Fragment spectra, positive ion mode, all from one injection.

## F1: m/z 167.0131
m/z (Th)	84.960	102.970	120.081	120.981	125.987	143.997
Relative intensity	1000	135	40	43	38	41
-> Likely inorganic or metal-containing ion. Confidence 0.80. RT 3.5 min.

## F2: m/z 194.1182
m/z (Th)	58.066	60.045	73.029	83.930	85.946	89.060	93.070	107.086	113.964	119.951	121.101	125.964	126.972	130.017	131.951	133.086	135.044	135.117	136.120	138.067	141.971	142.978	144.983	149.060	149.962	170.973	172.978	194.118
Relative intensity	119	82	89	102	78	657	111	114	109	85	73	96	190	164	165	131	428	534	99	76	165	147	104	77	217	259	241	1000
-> Ion formula C11H16NO2+; adduct and structure open. A better scan would help confirm this. RT 3.5 min.

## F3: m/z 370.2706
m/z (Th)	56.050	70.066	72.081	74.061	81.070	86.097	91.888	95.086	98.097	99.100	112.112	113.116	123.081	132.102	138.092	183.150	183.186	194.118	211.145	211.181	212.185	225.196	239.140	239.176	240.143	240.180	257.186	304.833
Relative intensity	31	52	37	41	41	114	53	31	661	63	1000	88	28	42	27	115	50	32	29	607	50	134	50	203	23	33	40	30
assignment	-	C4H8N+	-	C3H8NO+	C6H9+	C5H12N+	-	-	C6H12N+	-	C7H14N+	-	-	C6H14NO2+	-	C10H19N2O+	C11H23N2+	-	-	C12H23N2O+	-	C13H25N2O+	C12H19N2O3+	C13H23N2O2+	-	-	C13H25N2O3+	-
-> C19H36N3O4+; most likely C19H35N3O4 as [M+H]+. No structure assigned. Class: Carboxylic acids and derivatives. Confidence 0.74. RT 3.5 min.

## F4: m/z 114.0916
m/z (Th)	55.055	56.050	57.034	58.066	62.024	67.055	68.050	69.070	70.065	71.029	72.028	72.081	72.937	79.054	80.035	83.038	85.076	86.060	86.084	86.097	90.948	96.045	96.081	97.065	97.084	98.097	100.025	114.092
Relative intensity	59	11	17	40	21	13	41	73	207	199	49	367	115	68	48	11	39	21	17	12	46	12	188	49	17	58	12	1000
assignment	C4H7+ loss of C2H5NO	-	C3H5O+ loss of C3H7N	C3H8N+ loss of C3H4O	-	-	C4H6N+ loss of C2H6O	C5H9+ loss of CH3NO	C4H8N+ loss of C2H4O	-	-	C4H10N+ loss of C2H2O	-	C6H7+ loss of H2O + NH3	-	-	-	C4H8NO+ loss of C2H4	-	-	-	-	C6H10N+ loss of H2O	C6H9O+ loss of NH3	-	-	-	precursor
-> C6H12NO+; most likely C6H11NO as [M+H]+. No structure assigned. Confidence 0.86. RT 3.5 min.
Structure candidates for C6H11NO [M+H]+, most likely first: 3-iminohexan-2-one, CCCC(=N)C(C)=O 8%; 2-Acetylpyrrolidine, CC(=O)C1CCCN1 5%; 5-iminohexan-2-one, CC(=N)CCC(C)=O 3%; not listed 84%

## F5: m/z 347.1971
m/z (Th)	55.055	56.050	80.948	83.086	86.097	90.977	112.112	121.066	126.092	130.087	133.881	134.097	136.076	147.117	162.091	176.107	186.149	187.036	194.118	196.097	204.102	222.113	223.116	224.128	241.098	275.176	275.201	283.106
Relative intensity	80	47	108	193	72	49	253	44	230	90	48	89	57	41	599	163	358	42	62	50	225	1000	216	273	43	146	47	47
assignment	C4H7+	C3H6N+	-	C6H11+	C5H12N+	-	C7H14N+	C8H9O+	C7H12NO+	C6H12NO2+	-	C9H12N+	C8H10NO+	C11H15+	C10H12NO+	C11H14NO+	C10H20NO2+	-	C11H16NO2+	C10H14NO3+	C12H14NO2+	C12H16NO3+	-	C12H18NO3+	-	C16H23N2O2+ loss of C3H4O2	C18H27O2+ loss of CN2O2	-
-> Ion formula probably C19H27N2O4+. A better scan would help confirm this. Confidence 0.73. RT 3.5 min.

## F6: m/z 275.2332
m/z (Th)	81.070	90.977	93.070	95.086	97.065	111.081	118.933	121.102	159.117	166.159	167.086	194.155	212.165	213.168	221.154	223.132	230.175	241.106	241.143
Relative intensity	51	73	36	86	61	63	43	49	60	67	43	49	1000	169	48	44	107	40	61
assignment	C6H9+	-	-	C7H11+	C6H9O+	C7H11O+	-	C9H13+	-	C11H20N+	-	C12H20NO+ loss of C2H11NO2	C12H22NO2+ loss of C2H9NO	-	-	-	C12H24NO3+ loss of C2H7N	-	-
-> Ion formula probably C14H31N2O3+. A better scan would help confirm this. Confidence 0.84. RT 3.5 min.

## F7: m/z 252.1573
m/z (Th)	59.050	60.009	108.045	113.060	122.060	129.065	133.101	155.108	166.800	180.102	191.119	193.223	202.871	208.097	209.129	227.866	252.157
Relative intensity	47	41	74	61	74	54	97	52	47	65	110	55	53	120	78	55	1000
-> Ion formula probably C12H23NNaO3+. A better scan would help confirm this. RT 3.5 min.

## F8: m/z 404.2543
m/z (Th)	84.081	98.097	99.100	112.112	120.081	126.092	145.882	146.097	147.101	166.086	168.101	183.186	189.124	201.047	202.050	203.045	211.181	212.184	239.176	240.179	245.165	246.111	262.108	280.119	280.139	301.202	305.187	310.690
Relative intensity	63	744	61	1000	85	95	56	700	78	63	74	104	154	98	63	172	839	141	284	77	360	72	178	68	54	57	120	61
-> Fragments with one fitting formula: 146.097 C10H12N+, 126.092 C7H12NO+, 120.081 C8H10N+, 112.112 C7H14N+, 98.097 C6H12N+, 84.081 C5H10N+. Tentative formulas, best first: C22H34N3O4+, score 0.41. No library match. RT 3.6 min.

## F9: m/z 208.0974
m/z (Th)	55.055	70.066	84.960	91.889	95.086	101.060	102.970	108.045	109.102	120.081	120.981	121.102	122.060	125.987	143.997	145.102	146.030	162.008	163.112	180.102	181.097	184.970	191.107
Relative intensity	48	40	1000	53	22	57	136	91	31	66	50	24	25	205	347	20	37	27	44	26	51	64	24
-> Probably not a sample metabolite as such: calcium adduct ion, CaC5H18N3O3+. Confidence 0.67. RT 3.6 min.

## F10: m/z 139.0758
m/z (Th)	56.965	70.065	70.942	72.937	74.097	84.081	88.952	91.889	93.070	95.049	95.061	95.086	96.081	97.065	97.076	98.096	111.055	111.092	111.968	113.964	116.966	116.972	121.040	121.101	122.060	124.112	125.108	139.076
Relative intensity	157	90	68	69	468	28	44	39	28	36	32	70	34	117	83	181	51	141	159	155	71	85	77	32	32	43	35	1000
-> Precursor loses C2H2O to 97.065, CO2 to 95.086. Fragments with one fitting formula: 111.055 C5H7N2O+, 97.076 C5H9N2+, 97.065 C6H9O+, 95.086 C7H11+, 95.061 C5H7N2+, 95.049 C6H7O+, 93.070 C7H9+, 74.097 C4H12N+, 70.065 C4H8N+. Often a marker: 70.065 (proline immonium); isomers are possible. No formula scored well. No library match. RT 3.6 min.

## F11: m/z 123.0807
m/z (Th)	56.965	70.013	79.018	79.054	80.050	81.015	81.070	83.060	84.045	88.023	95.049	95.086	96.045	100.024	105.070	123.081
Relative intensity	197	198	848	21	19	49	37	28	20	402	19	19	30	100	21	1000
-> C8H11O+; most likely C8H10O as [M+H]+. No structure assigned. RT 3.6 min.

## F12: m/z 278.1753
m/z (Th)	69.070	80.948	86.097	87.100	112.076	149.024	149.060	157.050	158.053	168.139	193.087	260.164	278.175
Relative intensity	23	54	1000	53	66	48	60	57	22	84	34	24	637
assignment	-	-	C5H12N+	-	C6H10NO+	C8H5O3+	C9H9O2+	-	-	C10H18NO+	-	-	precursor
-> [M+H]+ of C16H23NO3, probably O=C(CCCCc1ccc(O)c(O)c1)N1CCCCC1. Class: Piperidines. Confidence 0.79. RT 3.6 min.
Structure candidates for C16H23NO3 [M+H]+, most likely first: O=C(CCCCc1ccc(O)c(O)c1)N1CCCCC1 79%; not listed 21%

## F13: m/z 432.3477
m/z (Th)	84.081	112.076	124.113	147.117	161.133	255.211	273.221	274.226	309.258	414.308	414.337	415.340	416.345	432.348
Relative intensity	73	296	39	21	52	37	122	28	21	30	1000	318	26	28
assignment	C5H10N+	C6H10NO+	-	-	C12H17+	-	C19H29O+	-	-	-	C27H44NO2+ loss of H2O	-	-	precursor
-> [M+H]+ of C27H45NO3; a weak lead is CC1CNC2C(C)C3C(CC4C5CCC6CC(O)CCC6(C)C5CCC43C)OC2(O)C1 or something close to it. Class: Steroids and steroid derivatives. Confidence 0.51. RT 3.6 min.
Structure candidates for C27H45NO3 [M+H]+, most likely first: CC1CNC2C(C)C3C(CC4C5CCC6CC(O)CCC6(C)C5CCC43C)OC2(O)C1 35%; CC1CNC2(CC1O)OC1CC3C4CCC5CC(O)CCC5(C)C4CCC3(C)C1C2C 6%; Peimine, CC1CCC2N(C1)CC1C3CC4C(CC(O)C5CC(O)CCC54C)C3CCC1C2(C)O 3%; not listed 56%

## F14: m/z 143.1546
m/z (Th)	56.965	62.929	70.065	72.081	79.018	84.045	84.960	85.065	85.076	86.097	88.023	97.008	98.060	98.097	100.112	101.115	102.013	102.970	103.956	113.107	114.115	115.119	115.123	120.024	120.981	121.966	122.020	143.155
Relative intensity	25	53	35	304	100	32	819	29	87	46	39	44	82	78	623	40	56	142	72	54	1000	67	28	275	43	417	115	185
assignment	-	-	-	C4H10N+ loss of C4H9N	-	-	-	-	C4H9N2+ loss of C4H10	C5H12N+ loss of C3H7N	-	-	-	C6H12N+ loss of C2H7N	C6H14N+ loss of C2H5N	-	-	-	-	C6H13N2+ loss of C2H6	-	-	-	-	-	-	-	precursor
-> C8H19N2+; most likely C8H18N2 as [M+H]+. No structure assigned. Confidence 0.74. RT 3.6 min.

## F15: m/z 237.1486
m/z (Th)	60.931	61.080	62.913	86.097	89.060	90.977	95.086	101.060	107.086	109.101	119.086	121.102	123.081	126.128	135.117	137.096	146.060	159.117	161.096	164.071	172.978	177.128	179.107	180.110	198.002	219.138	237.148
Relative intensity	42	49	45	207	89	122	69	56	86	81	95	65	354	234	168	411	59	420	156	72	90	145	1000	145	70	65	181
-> Precursor loses C2H4O2 to 177.128. Fragments with one fitting formula: 159.117 C12H15+, 137.096 C9H13O+, 135.117 C10H15+, 126.128 C8H16N+, 123.081 C8H11O+, 121.102 C9H13+, 119.086 C9H11+, 109.101 C8H13+, 107.086 C8H11+, 101.060 C5H9O2+, 95.086 C7H11+, 89.060 C4H9O2+, 86.097 C5H12N+. Often a marker: 86.097 (leucine or isoleucine immonium); isomers are possible. No formula scored well. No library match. RT 3.6 min.

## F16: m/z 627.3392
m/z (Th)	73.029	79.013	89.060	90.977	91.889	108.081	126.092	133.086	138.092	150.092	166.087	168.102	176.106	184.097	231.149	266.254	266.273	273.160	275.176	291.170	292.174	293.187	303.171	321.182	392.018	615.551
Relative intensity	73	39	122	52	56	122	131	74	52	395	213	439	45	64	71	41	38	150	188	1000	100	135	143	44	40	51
assignment	C3H5O2+	-	-	-	-	C7H10N+	C7H12NO+	-	C8H12NO+	C9H12NO+	C9H12NO2+	C9H14NO2+	-	C9H14NO3+	C14H19N2O+	-	-	C16H21N2O2+	C16H23N2O2+	C16H23N2O3+	-	C16H25N2O3+	C17H23N2O3+	C17H25N2O4+	-	-
-> C33H47N4O8+; most likely C33H46N4O8 as [M+H]+. No structure assigned. Class: Tetrapyrroles and derivatives. A better scan would help confirm this. Confidence 0.86. RT 3.7 min.

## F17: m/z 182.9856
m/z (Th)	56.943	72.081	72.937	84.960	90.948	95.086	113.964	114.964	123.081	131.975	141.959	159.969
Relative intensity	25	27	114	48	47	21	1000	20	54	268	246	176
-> Likely inorganic or metal-containing ion. Confidence 0.80. RT 3.7 min.

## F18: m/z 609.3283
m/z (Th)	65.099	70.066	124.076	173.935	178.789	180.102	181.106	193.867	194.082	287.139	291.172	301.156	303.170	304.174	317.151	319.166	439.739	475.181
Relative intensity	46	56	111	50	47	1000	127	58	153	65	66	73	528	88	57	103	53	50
assignment	-	C4H8N+	C7H10NO+	-	-	C10H14NO2+	-	-	C10H12NO3+	C16H19N2O3+	C16H23N2O3+	C17H21N2O3+	C17H23N2O3+	-	C17H21N2O4+	C17H23N2O4+	-	-
-> C33H45N4O7+; most likely C33H44N4O7 as [M+H]+. No structure assigned. Class: Tetrapyrroles and derivatives. Confidence 0.84. RT 3.7 min.
Structure candidates for C33H44N4O7 [M+H]+, most likely first: CCC1=C(C)C(Cc2[nH]c(Cc3[nH]c(CC4NC(=O)C(C)=C4CCO)c(C)c3CCC(=O)O)c(CCC(=O)O)c2C)NC1=O 30%; CC=C1C(=O)NC(Cc2[nH]c(Cc3[nH]c(=CC4NC(=O)C(C)C4CC)c(=CO)c3CCC(=O)O)c(CCC(=O)O)c2C)C1C 4%; CCC1C(=O)NC(Cc2[nH]c(Cc3[nH]c(C=C4NC(=O)C(C)C4CC)c(C)c3CCC(=O)O)c(CCC(=O)O)c2C)C1=CO 4%; not listed 62%

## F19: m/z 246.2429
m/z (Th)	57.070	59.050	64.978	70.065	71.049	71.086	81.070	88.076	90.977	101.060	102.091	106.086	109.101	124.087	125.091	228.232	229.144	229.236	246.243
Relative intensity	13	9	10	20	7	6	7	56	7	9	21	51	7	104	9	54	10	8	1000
assignment	C4H9+	C3H7O+	-	-	C4H7O+	C5H11+	C6H9+	-	-	C5H9O2+	-	-	C8H13+	-	-	C14H30NO+ loss of H2O	-	-	precursor
-> Ion formula C14H32NO2+; adduct and structure open. Class: Fatty Acyls. Confidence 1.00. RT 3.7 min.
